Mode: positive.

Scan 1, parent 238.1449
109.0658 ... 10 "C7H9O+"
119.0858 ... 6 "C9H11+"
121.0894 ... 4
136.1127 ... 27 "C9H14N+"
137.0973 ... 6 "C9H13O+"
148.0761 ... 22 "C9H10NO+ loss of C4H10O2"
149.0833 ... 4
150.1279 ... 7 "C10H16N+ loss of C3H4O3"
178.1236 ... 100 "C11H16NO+ loss of C2H4O2"
179.1275 ... 12
238.1445 ... 9 "precursor"
Annotation: Ion C13H20NO3+, likely [M+H]+ of C13H19NO3; structure open. (p = 0.86). Elutes at 5.4 min.

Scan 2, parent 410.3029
114.0669 ... 96 "C4H8N3O+"
125.0960 ... 4 "C8H13O+"
135.1175 ... 5 "C10H15+"
153.1285 ... 13 "C10H17O+"
224.1770 ... 90 "C12H22N3O+"
225.1790 ... 13
251.2401 ... 5
264.1723 ... 10 "C14H22N3O2+"
279.2316 ... 11
375.2129 ... 4
392.2924 ... 46 "C22H38N3O3+ loss of H2O"
393.2944 ... 7
408.2871 ... 5
410.3033 ... 100 "precursor"
Annotation: Ion C22H40N3O4+, likely [M+H]+ of C22H39N3O4; structure open. This scan alone may not settle the call. (p = 0.72). Elutes at 5.5 min.

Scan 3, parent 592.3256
86.0980 ... 4
104.1076 ... 25 "C5H14NO+"
184.0748 ... 100 "C5H15NO4P+"
185.0787 ... 5
436.2088 ... 4
533.2499 ... 10
558.3218 ... 6
574.3199 ... 10 "C28H49NO9P+ loss of H2O"
576.3358 ... 15
592.3267 ... 8 "precursor"
Annotation: Ion C28H51NO10P+, likely [M+H]+ of C28H50NO10P; structure open. Class: Fatty Acyls. (p = 0.86). Elutes at 4.8 min.
Structure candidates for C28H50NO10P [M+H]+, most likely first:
18% 2-(prostaglandin H2)-glycero-3-phosphocholine, CCCCCC(O)C=CC1C2CC(OO2)C1CC=CCCCC(=O)OC(CO)COP(=O)([O-])OCC[N+](C)(C)C
15% 2-(prostaglandin E2)-glycero-3-phosphocholine, CCCCCC(O)C=CC1C(O)CC(=O)C1CC=CCCCC(=O)OC(CO)COP(=O)([O-])OCC[N+](C)(C)C
67% something else

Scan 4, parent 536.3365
104.1078 ... 17 "C5H14NO+"
125.0002 ... 6 "C2H6O4P+"
184.0742 ... 100 "C5H15NO4P+"
185.0770 ... 6
518.3248 ... 20 "C26H49NO7P+ loss of H2O"
519.3281 ... 6
Annotation: Ion C26H51NO8P+, likely [M+H]+ of C26H50NO8P; structure open. Class: Glycerophospholipids. (p = 0.80). Elutes at 5.8 min.

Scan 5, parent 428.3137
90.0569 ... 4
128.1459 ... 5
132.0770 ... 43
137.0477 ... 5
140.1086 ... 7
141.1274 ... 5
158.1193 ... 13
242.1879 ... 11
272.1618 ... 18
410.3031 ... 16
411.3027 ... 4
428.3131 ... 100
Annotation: Mass differences fit H2O to 410.3031. Tentative formulas, best first: C22H42N3O5+ (83% of fragment height). The first would be C22H41N3O5 as [M+H]+. If C22H42N3O5+: main product ions: 410.3031 C22H40N3O4+, 272.1618 C12H22N3O4+, 242.1879 C12H24N3O2+, 158.1193 C8H16NO2+, 141.1274 C9H17O+, 140.1086 C8H14NO+, 132.0770 C4H10N3O2+. Elutes at 5.6 min.

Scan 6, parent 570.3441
86.0970 ... 5 "C5H12N+"
104.1073 ... 19 "C5H14NO+"
110.0718 ... 8
124.9999 ... 4 "C2H6O4P+"
129.1029 ... 13
136.0768 ... 4 "C8H10NO+"
184.0748 ... 100 "C5H15NO4P+"
185.0792 ... 8
412.2145 ... 9
534.3208 ... 7 "C26H49NO8P+ loss of 2 H2O"
552.3348 ... 7 "C26H51NO9P+ loss of H2O"
570.3406 ... 12 "precursor"
Annotation: Tentatively the lipid LPC 18:1;O3 (C26H52NO10P, [M+H]+). (p = 0.86). Elutes at 4.6 min.

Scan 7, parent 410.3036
95.0863 ... 5 "C7H11+"
109.1016 ... 6 "C8H13+"
114.0677 ... 100
115.0693 ... 9
210.1612 ... 23 "C11H20N3O+"
211.1660 ... 4
278.1884 ... 21 "C15H24N3O2+"
279.1925 ... 4
279.2344 ... 5 "C18H31O2+"
295.2286 ... 11 "C18H31O3+"
296.1976 ... 8 "C15H26N3O3+"
353.2309 ... 4
375.2179 ... 6
392.2932 ... 36 "C22H38N3O3+ loss of H2O"
393.2918 ... 8
408.2873 ... 8
410.3049 ... 41 "precursor"
Annotation: Ion C22H40N3O4+, likely [M+H]+ of C22H39N3O4; structure open. (p = 0.77). Elutes at 5.4 min.

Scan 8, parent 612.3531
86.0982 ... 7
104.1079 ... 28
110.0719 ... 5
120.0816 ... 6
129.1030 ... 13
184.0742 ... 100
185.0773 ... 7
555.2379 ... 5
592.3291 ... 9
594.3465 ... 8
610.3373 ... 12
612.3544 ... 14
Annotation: Fragments with one fitting formula: 120.0816 C8H10N+, 104.1079 C5H14NO+. Elutes at 4.6 min.

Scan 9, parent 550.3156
104.1071 ... 18 "C5H14NO+"
125.0012 ... 6 "C2H6O4P+"
129.1023 ... 7
184.0746 ... 100 "C5H15NO4P+"
185.0783 ... 5
213.1164 ... 5
375.2559 ... 4 "C23H35O4+"
534.3246 ... 6
550.3181 ... 10 "precursor"
Annotation: Ion C26H49NO9P+, likely [M+H]+ of C26H48NO9P; structure open. Class: Glycerophospholipids. (p = 0.85). Elutes at 5.1 min.

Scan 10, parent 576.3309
104.1081 ... 23 "C5H14NO+"
125.0017 ... 8
184.0738 ... 100 "C5H15NO4P+"
185.0723 ... 4
258.1064 ... 5
558.3263 ... 7
560.3317 ... 5
576.3361 ... 12 "precursor"
Annotation: Ion C28H51NO9P+, likely [M+H]+ of C28H50NO9P; structure open. Class: Glycerophospholipids. (p = 0.94). Elutes at 5.8 min.

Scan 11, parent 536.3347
104.1078 ... 12 "C5H14NO+"
125.0009 ... 5 "C2H6O4P+"
184.0741 ... 100 "C5H15NO4P+"
185.0786 ... 7
518.3267 ... 20 "C26H49NO7P+ loss of H2O"
519.3277 ... 7
Annotation: Ion C26H51NO8P+, likely [M+H]+ of C26H50NO8P; structure open. Class: Glycerophospholipids. (p = 0.80). Elutes at 5.7 min.

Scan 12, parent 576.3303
86.0979 ... 5
104.1081 ... 22 "C5H14NO+"
125.0012 ... 12 "C2H6O4P+"
184.0737 ... 100 "C5H15NO4P+"
185.0767 ... 6
558.3214 ... 6 "C28H49NO8P+ loss of H2O"
576.3326 ... 17 "precursor"
Annotation: Ion C28H51NO9P+, likely [M+H]+ of C28H50NO9P; structure open. Class: Glycerophospholipids. (p = 0.96). Elutes at 5.9 min.

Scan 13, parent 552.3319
86.0982 ... 4
104.1084 ... 15 "C5H14NO+"
125.0013 ... 5 "C2H6O4P+"
184.0744 ... 100 "C5H15NO4P+"
185.0775 ... 7
534.3217 ... 5 "C26H49NO8P+ loss of H2O"
552.3295 ... 11 "precursor"
Annotation: Tentatively the lipid LPC 18:2;O2 (C26H50NO9P, [M+H]+). (p = 0.89). Elutes at 5.3 min.

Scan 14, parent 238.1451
91.0563 ... 4
108.0819 ... 5 "C7H10N+"
109.0663 ... 8
119.0862 ... 7 "C9H11+"
121.0876 ... 6
136.1119 ... 30 "C9H14N+"
137.0979 ... 5
148.0763 ... 20 "C9H10NO+ loss of C4H10O2"
150.1281 ... 5 "C10H16N+ loss of C3H4O3"
178.1238 ... 100 "C11H16NO+ loss of C2H4O2"
179.1290 ... 5
238.1457 ... 9 "precursor"
Annotation: Ion C13H20NO3+, likely [M+H]+ of C13H19NO3; structure open. (p = 0.86). Elutes at 5.4 min.

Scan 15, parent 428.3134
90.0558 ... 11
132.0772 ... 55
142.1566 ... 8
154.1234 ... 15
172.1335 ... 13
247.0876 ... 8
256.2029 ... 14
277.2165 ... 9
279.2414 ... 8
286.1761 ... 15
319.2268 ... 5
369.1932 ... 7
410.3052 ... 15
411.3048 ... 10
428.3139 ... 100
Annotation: Mass differences fit H2O to 410.3052. Tentative formulas, best first: C22H42N3O5+ (71% of fragment height). The first would be C22H41N3O5 as [M+H]+. If C22H42N3O5+: fragments: 410.3052 C22H40N3O4+, 319.2268 C20H31O3+, 286.1761 C13H24N3O4+, 277.2165 C18H29O2+, 256.2029 C13H26N3O2+, 172.1335 C9H18NO2+, 154.1234 C9H16NO+, 132.0772 C4H10N3O2+, 90.0558 C3H8NO2+. Elutes at 5.6 min.

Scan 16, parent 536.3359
104.1081 ... 16 "C5H14NO+"
125.0024 ... 6
140.0671 ... 8
184.0746 ... 100 "C5H15NO4P+"
185.0768 ... 8
258.1100 ... 6 "C8H21NO6P+"
518.3275 ... 15 "C26H49NO7P+ loss of H2O"
519.3223 ... 6
Annotation: Ion C26H51NO8P+, likely [M+H]+ of C26H50NO8P; structure open. Class: Glycerophospholipids. (p = 0.79). Elutes at 5.6 min.

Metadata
Source given for the study: food metagenome
MS platform: maXis
Study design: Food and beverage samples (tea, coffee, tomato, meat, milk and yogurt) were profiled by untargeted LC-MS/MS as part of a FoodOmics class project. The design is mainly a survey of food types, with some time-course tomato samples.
Extract: ethanol
Material: beef
Method: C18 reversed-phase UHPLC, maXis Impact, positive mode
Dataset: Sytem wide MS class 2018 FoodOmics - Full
Keywords: GFOP, MS course project, food, beverage, tomato, tea
